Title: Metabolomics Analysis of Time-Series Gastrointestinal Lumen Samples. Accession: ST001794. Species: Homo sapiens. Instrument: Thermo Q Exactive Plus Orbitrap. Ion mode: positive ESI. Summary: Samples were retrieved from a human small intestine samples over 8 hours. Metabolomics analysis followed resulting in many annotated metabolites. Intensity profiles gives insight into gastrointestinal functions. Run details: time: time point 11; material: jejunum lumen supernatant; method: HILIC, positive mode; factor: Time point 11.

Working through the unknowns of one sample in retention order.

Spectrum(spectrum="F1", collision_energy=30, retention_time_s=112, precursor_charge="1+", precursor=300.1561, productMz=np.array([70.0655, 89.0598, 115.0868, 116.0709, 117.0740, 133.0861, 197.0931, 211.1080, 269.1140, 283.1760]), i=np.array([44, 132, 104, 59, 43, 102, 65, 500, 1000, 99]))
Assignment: Tentative composition C13H22N3O5+. Confidence 0.62.
Fragment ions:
- 269.1140 C12H17N2O5+ loss of CH5N
- 211.1080 C10H15N2O3+ loss of C3H7NO2
- 197.0931 C9H13N2O3+ loss of C4H9NO2
- 133.0861 C6H13O3+ loss of C7H9N3O2
- 116.0709 C5H10NO2+ loss of C8H12N2O3
- 115.0868 C5H11N2O+ loss of C8H11NO4
- 89.0598 C4H9O2+
- 70.0655 C4H8N+

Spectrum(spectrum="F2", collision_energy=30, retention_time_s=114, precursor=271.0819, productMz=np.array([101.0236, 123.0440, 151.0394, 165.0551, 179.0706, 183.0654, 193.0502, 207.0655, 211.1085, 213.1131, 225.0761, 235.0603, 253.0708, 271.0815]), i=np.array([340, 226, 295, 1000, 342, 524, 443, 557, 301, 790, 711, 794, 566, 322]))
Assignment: Ion C12H15O7+, likely [M+H]+ of C12H14O7; structure open. Confidence 0.78.
Fragment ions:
- 271.0815 precursor
- 253.0708 C12H13O6+ loss of H2O
- 235.0603 C12H11O5+ loss of 2 H2O
- 225.0761 C11H13O5+ loss of CH2O2
- 207.0655 C11H11O4+ loss of CH2O2 + H2O
- 193.0502 C10H9O4+ loss of C2H6O3
- 183.0654 C9H11O4+ loss of C3H4O3
- 179.0706 C10H11O3+ loss of C2H4O4
- 165.0551 C9H9O3+ loss of C3H6O4
- 151.0394 C8H7O3+ loss of C4H8O4
- 123.0440 C7H7O2+ loss of C5H8O5
- 101.0236 C4H5O3+ loss of C8H10O4

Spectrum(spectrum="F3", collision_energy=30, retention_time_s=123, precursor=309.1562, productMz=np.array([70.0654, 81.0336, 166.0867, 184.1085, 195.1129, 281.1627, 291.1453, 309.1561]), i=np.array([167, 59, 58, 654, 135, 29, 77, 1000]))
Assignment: Tentative composition C14H21N4O4+. Confidence 0.66.
Candidates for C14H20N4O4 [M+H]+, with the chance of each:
- O=C1NCC(=O)N2CCCC2C(=O)NCC(=O)N2CCCC12 (34%)
- O=C1CNC(=O)C2CCCN2C(=O)C2CCCN2C(=O)CN1 (in silico) (6%)
- something else (60%)
Fragment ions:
- 309.1561 precursor
- 291.1453 C14H19N4O3+ loss of H2O
- 195.1129 C10H15N2O2+ loss of C4H6N2O2
- 184.1085 C8H14N3O2+ loss of C6H7NO2
- 166.0867 C9H12NO2+ loss of C5H9N3O2
- 81.0336 C5H5O+
- 70.0654 C4H8N+

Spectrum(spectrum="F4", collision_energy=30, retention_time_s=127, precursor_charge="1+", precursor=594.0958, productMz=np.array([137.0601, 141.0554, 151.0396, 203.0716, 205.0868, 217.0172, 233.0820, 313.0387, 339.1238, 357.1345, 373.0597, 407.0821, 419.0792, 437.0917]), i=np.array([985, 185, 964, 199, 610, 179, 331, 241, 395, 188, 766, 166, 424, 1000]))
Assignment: Low-mass fragments fit 141.0554 C7H9O3+, 137.0601 C8H9O2+. No formula scored well. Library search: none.

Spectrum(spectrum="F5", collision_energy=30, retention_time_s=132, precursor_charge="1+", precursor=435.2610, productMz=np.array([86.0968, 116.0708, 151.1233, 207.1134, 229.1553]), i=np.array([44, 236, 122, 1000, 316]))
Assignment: Tentative composition C22H35N4O5+. The call may need more than this one scan. Confidence 0.67.
Fragment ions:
- 229.1553 C11H21N2O3+
- 207.1134 C11H15N2O2+
- 151.1233 C9H15N2+
- 116.0708 C5H10NO2+
- 86.0968 C5H12N+

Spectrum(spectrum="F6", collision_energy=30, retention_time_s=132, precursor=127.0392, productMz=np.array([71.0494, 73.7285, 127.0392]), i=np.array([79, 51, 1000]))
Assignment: Ion formula C6H7O3+; adduct and structure open. A better scan would help confirm this. Confidence 0.97.
Fragment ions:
- 127.0392 precursor
- 71.0494 C4H7O+ loss of C2O2

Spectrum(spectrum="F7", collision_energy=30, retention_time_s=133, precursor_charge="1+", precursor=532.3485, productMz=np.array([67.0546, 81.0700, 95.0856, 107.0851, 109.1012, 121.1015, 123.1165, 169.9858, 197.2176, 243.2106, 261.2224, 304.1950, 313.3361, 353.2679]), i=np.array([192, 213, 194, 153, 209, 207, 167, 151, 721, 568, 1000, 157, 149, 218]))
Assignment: Low-mass fragments fit 121.1015 C9H13+, 109.1012 C8H13+, 95.0856 C7H11+, 81.0700 C6H9+, 67.0546 C5H7+. No formula scored well. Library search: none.

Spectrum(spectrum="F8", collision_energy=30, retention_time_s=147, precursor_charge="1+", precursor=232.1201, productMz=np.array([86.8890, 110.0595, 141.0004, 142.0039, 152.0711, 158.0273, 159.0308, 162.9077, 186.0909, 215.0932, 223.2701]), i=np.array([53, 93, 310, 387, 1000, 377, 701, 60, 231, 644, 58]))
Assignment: Precursor loses NH3 to 215.0932. No formula scored well. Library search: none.

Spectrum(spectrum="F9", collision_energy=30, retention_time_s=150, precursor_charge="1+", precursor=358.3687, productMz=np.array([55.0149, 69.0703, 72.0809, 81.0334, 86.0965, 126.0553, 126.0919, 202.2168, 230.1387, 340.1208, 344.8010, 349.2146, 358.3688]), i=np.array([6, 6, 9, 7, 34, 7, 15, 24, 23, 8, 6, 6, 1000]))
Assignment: Tentative composition C22H48NO2+.

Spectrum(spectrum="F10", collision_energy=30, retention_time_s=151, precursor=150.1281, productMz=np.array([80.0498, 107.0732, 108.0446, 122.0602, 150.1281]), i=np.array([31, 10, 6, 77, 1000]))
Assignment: Tentative composition C10H16N+.

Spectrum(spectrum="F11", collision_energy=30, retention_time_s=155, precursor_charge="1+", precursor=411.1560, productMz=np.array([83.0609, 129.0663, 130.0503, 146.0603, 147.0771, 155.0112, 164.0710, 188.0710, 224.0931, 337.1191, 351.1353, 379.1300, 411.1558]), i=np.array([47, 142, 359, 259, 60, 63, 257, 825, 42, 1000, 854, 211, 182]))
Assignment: Tentative composition C22H23N2O6+. Confidence 0.87.
Fragment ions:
- 411.1558 precursor
- 379.1300 C21H19N2O5+ loss of CH4O
- 351.1353 C20H19N2O4+ loss of C2H4O2
- 337.1191 C19H17N2O4+ loss of C3H6O2
- 224.0931 C11H14NO4+ loss of C11H9NO2
- 188.0710 C11H10NO2+
- 164.0710 C9H10NO2+
- 147.0771 C5H11N2O3+
- 146.0603 C9H8NO+
- 130.0503 C5H8NO3+
- 129.0663 C5H9N2O2+
- 83.0609 C4H7N2+

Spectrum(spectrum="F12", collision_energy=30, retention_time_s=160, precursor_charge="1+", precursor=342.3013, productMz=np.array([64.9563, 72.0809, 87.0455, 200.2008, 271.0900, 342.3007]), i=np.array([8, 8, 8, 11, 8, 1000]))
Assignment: Tentative composition C20H40NO3+. A better scan would help confirm this.

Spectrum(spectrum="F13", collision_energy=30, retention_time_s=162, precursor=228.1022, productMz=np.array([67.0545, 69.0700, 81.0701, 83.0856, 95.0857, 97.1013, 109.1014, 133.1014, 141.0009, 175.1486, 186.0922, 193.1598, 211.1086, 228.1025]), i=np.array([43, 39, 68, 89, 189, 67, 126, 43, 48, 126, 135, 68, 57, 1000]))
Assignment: Precursor loses C2H2O to 186.0922. Low-mass fragments fit 133.1014 C10H13+, 95.0857 C7H11+, 81.0701 C6H9+, 69.0700 C5H9+, 67.0545 C5H7+. No formula scored well. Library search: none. The spectrum may be mixed.

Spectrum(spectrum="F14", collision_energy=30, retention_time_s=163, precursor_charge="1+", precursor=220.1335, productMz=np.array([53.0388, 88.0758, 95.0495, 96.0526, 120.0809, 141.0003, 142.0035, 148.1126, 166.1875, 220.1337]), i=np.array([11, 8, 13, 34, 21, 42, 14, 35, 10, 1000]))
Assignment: Low-mass fragments fit 148.1126 C10H14N+, 120.0809 C8H10N+, 95.0495 C6H7O+, 88.0758 C4H10NO+, 53.0388 C4H5+. Commonly read as 120.0809 (phenylalanine immonium), though other structures fit. No formula scored well. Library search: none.

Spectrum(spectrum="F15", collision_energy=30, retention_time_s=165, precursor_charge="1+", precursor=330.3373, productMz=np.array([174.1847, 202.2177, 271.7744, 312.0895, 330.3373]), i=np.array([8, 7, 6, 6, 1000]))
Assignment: Tentative composition C20H44NO2+.

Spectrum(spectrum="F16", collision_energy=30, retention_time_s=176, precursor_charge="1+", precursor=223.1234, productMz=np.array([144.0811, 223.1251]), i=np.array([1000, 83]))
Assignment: Ion formula C15H15N2+; adduct and structure open. A better scan would help confirm this. Confidence 0.93.
Candidates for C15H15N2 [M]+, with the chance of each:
- 3-(2-pyridin-1-ium-1-ylethyl)-1H-indole, c1cc[n+](CCc2c[nH]c3ccccc23)cc1 (30%)
- 4-(2-pyridin-1-ium-1-ylpropan-2-yl)benzonitrile, CC(C)(c1ccc(C#N)cc1)[n+]1ccccc1 (3%)
- something else (67%)
Fragment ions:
- 223.1251 precursor
- 144.0811 C10H10N+ loss of C5H5N

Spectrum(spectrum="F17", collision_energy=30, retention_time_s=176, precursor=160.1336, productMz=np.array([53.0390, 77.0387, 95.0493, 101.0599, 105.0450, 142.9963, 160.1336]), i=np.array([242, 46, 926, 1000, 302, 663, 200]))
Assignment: Ion formula C8H18NO2+; adduct and structure open. Much of the strong signal is not assigned to this ion.

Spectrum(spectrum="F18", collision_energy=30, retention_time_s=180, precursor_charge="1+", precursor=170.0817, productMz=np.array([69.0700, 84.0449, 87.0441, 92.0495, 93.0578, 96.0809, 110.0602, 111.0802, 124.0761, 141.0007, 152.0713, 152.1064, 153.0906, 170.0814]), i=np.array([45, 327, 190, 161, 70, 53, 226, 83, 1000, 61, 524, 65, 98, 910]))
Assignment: Ion C8H12NO3+, likely [M+H]+ of C8H11NO3; structure open. Confidence 0.73. The spectrum may be mixed.
Fragment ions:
- 170.0814 precursor
- 152.0713 C8H10NO2+ loss of H2O
- 124.0761 C7H10NO+ loss of CH2O2
- 111.0802 C7H11O+ loss of CHNO2
- 110.0602 C6H8NO+ loss of C2H4O2
- 96.0809 C6H10N+ loss of C2H2O3
- 92.0495 C6H6N+ loss of C2H6O3
- 87.0441 C4H7O2+ loss of C4H5NO
- 84.0449 C4H6NO+ loss of C4H6O2
- 69.0700 C5H9+ loss of C3H3NO3

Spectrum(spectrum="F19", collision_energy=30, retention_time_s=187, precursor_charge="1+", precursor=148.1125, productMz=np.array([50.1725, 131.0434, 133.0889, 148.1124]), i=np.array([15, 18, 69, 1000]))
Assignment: Ion C10H14N+, likely [M+H]+ of C10H13N; structure open. A better scan would help confirm this. Confidence 0.82.

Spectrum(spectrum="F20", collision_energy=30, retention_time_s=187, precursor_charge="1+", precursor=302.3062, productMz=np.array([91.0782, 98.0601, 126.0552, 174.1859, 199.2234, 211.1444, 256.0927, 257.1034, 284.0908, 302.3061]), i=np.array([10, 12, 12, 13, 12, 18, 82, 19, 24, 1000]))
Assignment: Tentative composition C18H40NO2+.

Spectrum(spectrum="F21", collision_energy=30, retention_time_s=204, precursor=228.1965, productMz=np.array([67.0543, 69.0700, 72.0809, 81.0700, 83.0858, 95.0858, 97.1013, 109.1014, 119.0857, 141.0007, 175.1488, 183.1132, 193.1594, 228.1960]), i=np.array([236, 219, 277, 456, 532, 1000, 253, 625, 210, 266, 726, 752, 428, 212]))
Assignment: [M+H]+ of C13H25NO2; a weak lead is 13-aminotridec-8-enoic acid, NCCCCC=CCCCCCCC(=O)O or something close to it. Class: Fatty Acyls. Confidence 0.62.
Candidates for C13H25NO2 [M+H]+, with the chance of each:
- 13-aminotridec-8-enoic acid, NCCCCC=CCCCCCCC(=O)O (62%)
- something else (38%)
Fragment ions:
- 228.1960 precursor
- 193.1594 C13H21O+ loss of H2O + NH3
- 175.1488 C13H19+ loss of 2 H2O + NH3
- 119.0857 C9H11+ loss of C4H15NO2
- 109.1014 C8H13+ loss of C5H13NO2
- 97.1013 C7H13+ loss of C6H13NO2
- 95.0858 C7H11+ loss of C6H15NO2
- 83.0858 C6H11+ loss of C7H15NO2
- 81.0700 C6H9+ loss of C7H17NO2
- 72.0809 C4H10N+ loss of C9H16O2
- 69.0700 C5H9+ loss of C8H17NO2
- 67.0543 C5H7+ loss of C8H19NO2

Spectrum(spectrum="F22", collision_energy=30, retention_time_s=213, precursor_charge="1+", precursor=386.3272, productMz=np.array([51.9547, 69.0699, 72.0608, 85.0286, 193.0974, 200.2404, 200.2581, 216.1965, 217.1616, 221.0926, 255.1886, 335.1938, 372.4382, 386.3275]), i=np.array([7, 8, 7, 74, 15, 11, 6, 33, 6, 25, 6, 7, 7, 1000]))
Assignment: Tentative composition C22H44NO4+. Class: Fatty Acyls. A better scan would help confirm this. Confidence 0.76.
Fragment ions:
- 386.3275 precursor
- 216.1965 C12H26NO2+ loss of C10H18O2
- 85.0286 C4H5O2+
- 69.0699 C5H9+

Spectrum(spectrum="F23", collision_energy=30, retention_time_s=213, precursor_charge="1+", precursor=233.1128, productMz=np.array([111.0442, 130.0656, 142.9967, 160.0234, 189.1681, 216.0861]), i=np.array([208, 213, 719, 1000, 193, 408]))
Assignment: Precursor loses NH3 to 216.0861. Low-mass fragments fit 130.0656 C9H8N+, 111.0442 C6H7O2+. Commonly read as 130.0656 (indole methylene), though other structures fit. No formula scored well. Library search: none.

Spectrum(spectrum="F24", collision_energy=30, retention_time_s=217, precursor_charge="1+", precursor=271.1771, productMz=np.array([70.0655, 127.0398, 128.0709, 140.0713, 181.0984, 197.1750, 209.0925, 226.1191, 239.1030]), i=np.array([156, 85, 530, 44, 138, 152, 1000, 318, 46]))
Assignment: Precursor loses C2H7N to 226.1191. Low-mass fragments fit 128.0709 C6H10NO2+, 70.0655 C4H8N+. Commonly read as 70.0655 (proline immonium), though other structures fit. Tentative formulas, best first: C12H23N4O3+ (score 0.27, explains 49%). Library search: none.

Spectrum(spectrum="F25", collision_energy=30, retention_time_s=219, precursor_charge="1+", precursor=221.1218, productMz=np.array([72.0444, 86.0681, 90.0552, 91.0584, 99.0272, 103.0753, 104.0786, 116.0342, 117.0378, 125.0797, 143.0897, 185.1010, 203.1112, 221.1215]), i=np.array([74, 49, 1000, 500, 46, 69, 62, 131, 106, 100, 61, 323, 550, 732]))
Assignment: Ion formula C9H18NO5+; adduct and structure open. The selected precursor is its M+1 isotope peak.

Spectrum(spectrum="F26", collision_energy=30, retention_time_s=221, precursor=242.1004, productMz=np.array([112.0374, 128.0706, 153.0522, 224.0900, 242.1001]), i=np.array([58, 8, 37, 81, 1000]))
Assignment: [M+Na]+ of C9H17NO5, probably pantothenic acid, CC(C)(CO)C(O)C(=O)NCCC(=O)O. Confidence 0.85.
Candidates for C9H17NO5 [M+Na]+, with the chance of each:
- pantothenic acid, CC(C)(CO)C(O)C(=O)NCCC(=O)O (85%)
- something else (15%)
Fragment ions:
- 242.1001 precursor
- 224.0900 C9H15NNaO4+ loss of H2O
- 153.0522 C6H10NaO3+ loss of C3H7NO2
- 128.0706 C6H10NO2+ loss of C3H7NaO3
- 112.0374 C3H7NNaO2+ loss of C6H10O3

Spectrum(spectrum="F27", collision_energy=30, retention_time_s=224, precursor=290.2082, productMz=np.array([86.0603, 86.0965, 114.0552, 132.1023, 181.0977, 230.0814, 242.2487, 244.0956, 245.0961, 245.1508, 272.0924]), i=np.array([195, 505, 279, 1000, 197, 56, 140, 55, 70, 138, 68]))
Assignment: Tentative composition C13H28N3O4+. Confidence 0.73.
Fragment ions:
- 245.1508 C11H21N2O4+ loss of C2H7N
- 132.1023 C6H14NO2+ loss of C7H14N2O2
- 114.0552 C5H8NO2+ loss of C8H20N2O2
- 86.0965 C5H12N+
- 86.0603 C4H8NO+

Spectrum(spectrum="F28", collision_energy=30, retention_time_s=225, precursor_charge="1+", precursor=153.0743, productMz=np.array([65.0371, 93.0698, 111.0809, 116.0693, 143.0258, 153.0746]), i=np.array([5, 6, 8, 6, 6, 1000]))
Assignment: Tentative composition C8H10NO2+. The selected precursor is its M+1 isotope peak.

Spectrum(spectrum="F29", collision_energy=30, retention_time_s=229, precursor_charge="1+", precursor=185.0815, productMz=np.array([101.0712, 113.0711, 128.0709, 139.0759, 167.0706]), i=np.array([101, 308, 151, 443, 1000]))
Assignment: Ion C9H13O4+, likely [M+H]+ of C9H12O4; structure open. Confidence 0.89.
Fragment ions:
- 167.0706 C9H11O3+ loss of H2O
- 139.0759 C8H11O2+ loss of CH2O2
